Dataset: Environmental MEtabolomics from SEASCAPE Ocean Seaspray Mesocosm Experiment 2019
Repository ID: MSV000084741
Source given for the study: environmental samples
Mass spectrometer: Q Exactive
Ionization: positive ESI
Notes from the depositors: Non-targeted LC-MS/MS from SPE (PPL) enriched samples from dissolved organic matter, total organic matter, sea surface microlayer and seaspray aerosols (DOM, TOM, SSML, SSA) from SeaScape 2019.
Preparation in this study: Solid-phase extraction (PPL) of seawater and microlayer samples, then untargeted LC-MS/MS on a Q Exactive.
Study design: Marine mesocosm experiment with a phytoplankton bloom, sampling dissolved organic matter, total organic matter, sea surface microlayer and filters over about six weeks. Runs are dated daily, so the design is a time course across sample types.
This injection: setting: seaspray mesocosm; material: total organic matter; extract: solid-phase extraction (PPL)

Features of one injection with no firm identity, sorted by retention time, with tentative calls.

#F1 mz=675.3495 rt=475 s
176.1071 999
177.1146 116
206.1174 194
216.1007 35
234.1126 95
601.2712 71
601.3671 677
Candidate ion formulas, none certain: C36H55N2O6S2+ (score 0.09, explains 92%). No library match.

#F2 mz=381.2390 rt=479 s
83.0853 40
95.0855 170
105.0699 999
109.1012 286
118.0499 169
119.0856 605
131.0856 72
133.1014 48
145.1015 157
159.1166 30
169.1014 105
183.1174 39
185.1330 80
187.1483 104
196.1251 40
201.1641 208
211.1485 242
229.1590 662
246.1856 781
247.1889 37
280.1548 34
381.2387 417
Candidate ion formulas, none certain: C20H33N2O5+ (score 0.74, explains 92%). Top candidate: [M+H]+ of C20H32N2O5. Under C20H33N2O5+: main product ions: 246.1856 C16H24NO+, 229.1590 C16H21O+, 201.1641 C15H21+, 187.1483 C14H19+, 185.1330 C14H17+, 169.1014 C13H13+, 145.1015 C11H13+, 133.1014 C10H13+, 131.0856 C10H11+, 119.0856 C9H11+, 118.0499 C4H8NO3+, 109.1012 C8H13+, 105.0699 C8H9+, 95.0855 C7H11+, 83.0853 C6H11+. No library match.

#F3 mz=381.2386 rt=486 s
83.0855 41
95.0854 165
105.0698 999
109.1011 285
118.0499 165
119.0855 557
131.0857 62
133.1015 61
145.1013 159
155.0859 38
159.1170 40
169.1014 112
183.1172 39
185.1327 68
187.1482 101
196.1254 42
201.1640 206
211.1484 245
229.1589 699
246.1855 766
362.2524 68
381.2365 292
Candidate ion formulas, none certain: C20H33N2O5+ (score 0.70, explains 89%). Top candidate: [M+H]+ of C20H32N2O5. Under C20H33N2O5+: main product ions: 246.1855 C16H24NO+, 229.1589 C16H21O+, 201.1640 C15H21+, 187.1482 C14H19+, 185.1327 C14H17+, 169.1014 C13H13+, 159.1170 C12H15+, 145.1013 C11H13+, 133.1015 C10H13+, 131.0857 C10H11+, 119.0855 C9H11+, 118.0499 C4H8NO3+, 109.1011 C8H13+, 105.0698 C8H9+, 95.0854 C7H11+, 83.0855 C6H11+. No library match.

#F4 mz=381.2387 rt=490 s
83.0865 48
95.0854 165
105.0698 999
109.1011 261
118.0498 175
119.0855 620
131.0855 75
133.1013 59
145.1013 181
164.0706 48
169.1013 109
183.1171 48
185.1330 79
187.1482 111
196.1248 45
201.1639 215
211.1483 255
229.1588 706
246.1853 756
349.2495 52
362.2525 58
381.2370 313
Candidate ion formulas, none certain: C20H33N2O5+ (score 0.71, explains 89%). Top candidate: [M+H]+ of C20H32N2O5. Under C20H33N2O5+: fragments: 246.1853 C16H24NO+, 229.1588 C16H21O+, 201.1639 C15H21+, 187.1482 C14H19+, 185.1330 C14H17+, 183.1171 C14H15+, 169.1013 C13H13+, 164.0706 C9H10NO2+, 145.1013 C11H13+, 133.1013 C10H13+, 131.0855 C10H11+, 119.0855 C9H11+, 118.0498 C4H8NO3+, 109.1011 C8H13+, 105.0698 C8H9+, 95.0854 C7H11+, 83.0865 C6H11+. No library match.

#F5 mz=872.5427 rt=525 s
87.0440 253 C4H7O2+
89.0596 999 C4H9O2+
107.0703 63 C4H11O3+
113.0599 20
115.0756 33
117.0910 31
131.0704 51 C6H11O3+
133.0860 532 C6H13O3+
161.8394 20
177.1121 39
285.1270 20
[M+NH4]+ of C38H78O20, probably OCCOCCOCCOCCOCCOCCOCCOCCOCCOCCOCCOCCOCCOCCOCCOCCOCCOCCOCCO. Likely class: Organooxygen compounds.
Structure candidates for C38H78O20 [M+NH4]+, most likely first: 0.73 OCCOCCOCCOCCOCCOCCOCCOCCOCCOCCOCCOCCOCCOCCOCCOCCOCCOCCOCCO; 0.27 something else

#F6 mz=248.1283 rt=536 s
83.0854 173 C6H11+ (loss of C8H7NO3)
100.1120 100 C6H14N+ (loss of C8H4O3)
130.0289 27
148.0395 999 C8H6NO2+ (loss of C6H12O)
149.0235 807 C8H5O3+ (loss of C6H13N)
230.1177 149 C14H16NO2+ (loss of H2O)
248.1276 64 C14H18NO3+ (precursor)
[M+H]+ of C14H17NO3, probably 2-(cyclohexylcarbamoyl)benzoic acid, O=C(O)c1ccccc1C(=O)NC1CCCCC1. Likely class: Benzene and substituted derivatives.
Structure candidates for C14H17NO3 [M+H]+, most likely first: 0.76 2-(cyclohexylcarbamoyl)benzoic acid, O=C(O)c1ccccc1C(=O)NC1CCCCC1; 0.24 something else

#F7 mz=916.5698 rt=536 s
87.0440 254 C4H7O2+
89.0596 999 C4H9O2+
107.0709 66 C4H11O3+
133.0861 539 C6H13O3+
177.1124 42 C8H17O4+
197.1249 21
369.1445 31
426.9139 22
[M+NH4]+ of C40H82O21, probably OCCOCCOCCOCCOCCOCCOCCOCCOCCOCCOCCOCCOCCOCCOCCOCCOCCOCCOCCOCCO. Likely class: Organooxygen compounds.
Structure candidates for C40H82O21 [M+NH4]+, most likely first: 0.76 OCCOCCOCCOCCOCCOCCOCCOCCOCCOCCOCCOCCOCCOCCOCCOCCOCCOCCOCCOCCO; 0.24 something else

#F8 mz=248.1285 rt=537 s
83.0854 170 C6H11+ (loss of C8H7NO3)
100.1120 104 C6H14N+ (loss of C8H4O3)
130.0289 24
148.0395 999 C8H6NO2+ (loss of C6H12O)
149.0235 830 C8H5O3+ (loss of C6H13N)
230.1177 138 C14H16NO2+ (loss of H2O)
248.1283 55 C14H18NO3+ (precursor)
[M+H]+ of C14H17NO3, probably 2-(cyclohexylcarbamoyl)benzoic acid, O=C(O)c1ccccc1C(=O)NC1CCCCC1. Likely class: Benzene and substituted derivatives.
Structure candidates for C14H17NO3 [M+H]+, most likely first: 0.76 2-(cyclohexylcarbamoyl)benzoic acid, O=C(O)c1ccccc1C(=O)NC1CCCCC1; 0.24 something else

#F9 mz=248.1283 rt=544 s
83.0854 184 C6H11+ (loss of C8H7NO3)
100.1120 97 C6H14N+ (loss of C8H4O3)
130.0289 28
148.0396 999 C8H6NO2+ (loss of C6H12O)
149.0236 806 C8H5O3+ (loss of C6H13N)
230.1178 148 C14H16NO2+ (loss of H2O)
248.1279 54 C14H18NO3+ (precursor)
[M+H]+ of C14H17NO3, probably 2-(cyclohexylcarbamoyl)benzoic acid, O=C(O)c1ccccc1C(=O)NC1CCCCC1. Likely class: Benzene and substituted derivatives.
Structure candidates for C14H17NO3 [M+H]+, most likely first: 0.76 2-(cyclohexylcarbamoyl)benzoic acid, O=C(O)c1ccccc1C(=O)NC1CCCCC1; 0.24 something else

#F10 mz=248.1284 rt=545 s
83.0854 174 C6H11+ (loss of C8H7NO3)
100.1120 108 C6H14N+ (loss of C8H4O3)
130.0290 26
148.0395 999 C8H6NO2+ (loss of C6H12O)
149.0235 820 C8H5O3+ (loss of C6H13N)
230.1178 171 C14H16NO2+ (loss of H2O)
248.1285 51 C14H18NO3+ (precursor)
[M+H]+ of C14H17NO3, probably 2-(cyclohexylcarbamoyl)benzoic acid, O=C(O)c1ccccc1C(=O)NC1CCCCC1. Likely class: Benzene and substituted derivatives.
Structure candidates for C14H17NO3 [M+H]+, most likely first: 0.76 2-(cyclohexylcarbamoyl)benzoic acid, O=C(O)c1ccccc1C(=O)NC1CCCCC1; 0.24 something else

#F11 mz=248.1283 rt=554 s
83.0854 179 C6H11+ (loss of C8H7NO3)
100.1120 114 C6H14N+ (loss of C8H4O3)
130.0288 29
148.0395 999 C8H6NO2+ (loss of C6H12O)
149.0235 794 C8H5O3+ (loss of C6H13N)
230.1178 144 C14H16NO2+ (loss of H2O)
248.1278 35 C14H18NO3+ (precursor)
[M+H]+ of C14H17NO3, probably 2-(cyclohexylcarbamoyl)benzoic acid, O=C(O)c1ccccc1C(=O)NC1CCCCC1. Likely class: Benzene and substituted derivatives.
Structure candidates for C14H17NO3 [M+H]+, most likely first: 0.76 2-(cyclohexylcarbamoyl)benzoic acid, O=C(O)c1ccccc1C(=O)NC1CCCCC1; 0.24 something else

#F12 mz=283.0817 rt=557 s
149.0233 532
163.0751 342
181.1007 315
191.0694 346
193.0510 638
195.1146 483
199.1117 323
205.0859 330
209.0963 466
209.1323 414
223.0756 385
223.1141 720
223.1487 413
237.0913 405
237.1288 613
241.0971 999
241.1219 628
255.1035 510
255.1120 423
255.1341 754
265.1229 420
C13H15O7+; most likely C13H14O7 as [M+H]+. No structure assigned.

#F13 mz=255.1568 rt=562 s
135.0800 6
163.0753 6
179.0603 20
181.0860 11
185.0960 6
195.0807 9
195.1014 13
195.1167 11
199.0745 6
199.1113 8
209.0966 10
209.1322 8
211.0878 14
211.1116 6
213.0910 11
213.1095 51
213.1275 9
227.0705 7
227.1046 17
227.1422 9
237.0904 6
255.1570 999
Best ion formula, uncertain: C12H24NaO4+.

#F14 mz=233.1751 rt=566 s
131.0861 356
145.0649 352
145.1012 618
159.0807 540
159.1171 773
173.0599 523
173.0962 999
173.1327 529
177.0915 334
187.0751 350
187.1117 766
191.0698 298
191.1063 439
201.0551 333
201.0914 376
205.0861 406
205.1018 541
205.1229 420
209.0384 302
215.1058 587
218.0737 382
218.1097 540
No confident formula. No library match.

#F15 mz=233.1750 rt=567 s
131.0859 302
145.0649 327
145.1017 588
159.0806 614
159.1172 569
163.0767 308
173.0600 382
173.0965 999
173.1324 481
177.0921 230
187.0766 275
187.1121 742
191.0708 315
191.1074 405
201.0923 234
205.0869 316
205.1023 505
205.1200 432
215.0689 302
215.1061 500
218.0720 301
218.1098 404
No confident formula. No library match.

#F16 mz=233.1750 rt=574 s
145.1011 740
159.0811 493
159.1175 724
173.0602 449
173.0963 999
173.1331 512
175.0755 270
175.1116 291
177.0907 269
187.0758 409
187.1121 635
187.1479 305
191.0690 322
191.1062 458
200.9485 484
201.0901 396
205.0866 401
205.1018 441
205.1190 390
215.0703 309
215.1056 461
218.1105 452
No confident formula. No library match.

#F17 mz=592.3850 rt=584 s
122.0964 27
140.1071 999 C8H14NO+
222.1855 21
514.3542 24
532.3632 52 C31H50NO6+ (loss of C2H4O2)
556.3652 23
574.3934 117
Best ion formula, uncertain: C33H54NO8+. A better scan would help confirm this.

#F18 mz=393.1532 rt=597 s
145.1014 25 C11H13+
147.0807 26 C10H11O+
149.0235 79 C8H5O3+
157.1016 25 C12H13+
159.1177 25 C12H15+
161.0964 28 C11H13O+
187.1119 25 C13H15O+
193.0498 149 C10H9O4+
199.1122 28 C14H15O+ (loss of C4H11NaO7)
213.0910 29 C14H13O2+ (loss of C4H13NaO6)
227.1075 34 C15H15O2+ (loss of C3H11NaO6)
231.1018 29 C14H15O3+ (loss of C4H11NaO5)
241.1225 33 C16H17O2+ (loss of C2H9NaO6)
245.1180 30 C15H17O3+ (loss of C3H9NaO5)
255.1009 40 C16H15O3+ (loss of C2H11NaO5)
255.1396 36
269.1169 43 C17H17O3+ (loss of CH9NaO5)
273.1116 41 C16H17O4+ (loss of C2H9NaO4)
287.1279 45 C17H19O4+ (loss of CH7NaO4)
315.1273 41
329.1790 30
393.1528 999 C18H26NaO8+ (precursor)
C18H26NaO8+; most likely C18H26O8 as [M+Na]+. No structure assigned. Likely class: Benzene and substituted derivatives. A better scan would help confirm this.

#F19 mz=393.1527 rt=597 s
135.0808 31 C9H11O+
149.0231 68 C8H5O3+
149.0963 31 C10H13O+
193.0499 170 C10H9O4+
201.0911 30 C13H13O2+ (loss of C5H13NaO6)
213.1276 31 C15H17O+ (loss of C3H9NaO7)
227.1082 45
241.1221 43 C16H17O2+ (loss of C2H9NaO6)
245.1179 37 C15H17O3+ (loss of C3H9NaO5)
269.1208 45
273.1138 37
277.0706 41
287.1298 50
287.1636 30
301.1472 39
315.1263 31
329.1415 37
375.1488 34
375.1875 30
393.1530 999 C18H26NaO8+ (precursor)
Best ion formula, uncertain: C18H26NaO8+. A better scan would help confirm this.

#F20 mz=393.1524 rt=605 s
69.0701 16 C5H9+
135.0803 37 C9H11O+
147.0814 14 C10H11O+
149.0234 38 C8H5O3+
159.0813 16 C11H11O+
173.0971 20
185.0970 14 C13H13O+
189.0555 16 C11H9O3+
193.0495 104 C10H9O4+
215.1078 16
227.0851 52
227.1080 17
245.1192 18
255.1030 17
255.1396 16
269.1195 19
273.1151 16
277.0685 149 C12H14NaO6+ (loss of C6H12O2)
283.0997 14
297.1521 14
315.1273 15
393.1524 999 C18H26NaO8+ (precursor)
C18H26NaO8+; most likely C18H26O8 as [M+Na]+. No structure assigned. Likely class: Benzene and substituted derivatives. A better scan would help confirm this.

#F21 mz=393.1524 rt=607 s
69.0697 30 C5H9+
119.0162 14
135.0804 54 C9H11O+
149.0234 62 C8H5O3+
173.0962 25 C12H13O+
177.0914 13 C11H13O2+
185.0964 13 C13H13O+
193.0497 134 C10H9O4+
213.0909 14 C14H13O2+ (loss of C4H13NaO6)
227.0840 94
245.1184 16
255.1026 14 C16H15O3+ (loss of C2H11NaO5)
255.1385 16 C17H19O2+ (loss of CH7NaO6)
269.1184 19
269.1552 14
273.1131 13 C16H17O4+ (loss of C2H9NaO4)
277.0685 134 C12H14NaO6+ (loss of C6H12O2)
283.1342 15
287.1306 14
297.1516 12
333.1404 12
393.1520 999 C18H26NaO8+ (precursor)
Best ion formula, uncertain: C18H26NaO8+.

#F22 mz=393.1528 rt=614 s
121.0650 14 C8H9O+
139.0739 18 C6H12NaO2+
147.0806 12 C10H11O+
149.0235 24 C8H5O3+
149.0959 12 C10H13O+
157.1016 13 C12H13+
187.1117 14 C13H15O+
193.0498 48 C10H9O4+
201.0913 17 C13H13O2+ (loss of C5H13NaO6)
227.1069 14 C15H15O2+ (loss of C3H11NaO6)
229.1228 18 C15H17O2+ (loss of C3H9NaO6)
241.1229 14 C16H17O2+ (loss of C2H9NaO6)
255.1019 14 C16H15O3+ (loss of C2H11NaO5)
269.1558 13
273.1140 17
277.0688 215 C12H14NaO6+ (loss of C6H12O2)
278.0726 15
287.1304 15
297.1149 13
375.1490 13
375.1839 16
393.1525 999 C18H26NaO8+ (precursor)
C18H26NaO8+; most likely C18H26O8 as [M+Na]+. No structure assigned. Likely class: Benzene and substituted derivatives. A better scan would help confirm this.
